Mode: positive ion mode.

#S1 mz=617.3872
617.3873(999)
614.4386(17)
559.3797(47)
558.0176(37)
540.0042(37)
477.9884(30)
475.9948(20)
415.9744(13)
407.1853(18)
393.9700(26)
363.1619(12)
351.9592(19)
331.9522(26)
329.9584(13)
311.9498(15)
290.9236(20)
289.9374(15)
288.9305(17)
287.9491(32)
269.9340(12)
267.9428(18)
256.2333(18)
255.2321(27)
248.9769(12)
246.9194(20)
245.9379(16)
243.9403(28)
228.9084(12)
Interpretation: Best ion formula, uncertain: C30H58NaO11+. A better scan would help confirm this. tR 418 s.

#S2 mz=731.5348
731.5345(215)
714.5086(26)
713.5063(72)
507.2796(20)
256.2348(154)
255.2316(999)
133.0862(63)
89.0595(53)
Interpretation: Best ion formula, uncertain: C37H77O13+. What was isolated is the M+2 isotope of that ion. tR 416 s.

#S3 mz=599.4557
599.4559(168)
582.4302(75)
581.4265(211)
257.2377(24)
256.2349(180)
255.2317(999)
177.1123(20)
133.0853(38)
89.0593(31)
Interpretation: Best ion formula, uncertain: C31H65O10+. What was isolated is the M+2 isotope of that ion. tR 418 s.

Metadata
Organism or sample type: Homo sapiens
MS platform: maXis impact HD
Method: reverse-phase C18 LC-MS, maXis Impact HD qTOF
Extract: 90% ethanol-water
Material: stool (fecal swab)
Study: American Gut Phase 1 - Metabolomics
Tags: human, stool, fecal, metabolome
Accession: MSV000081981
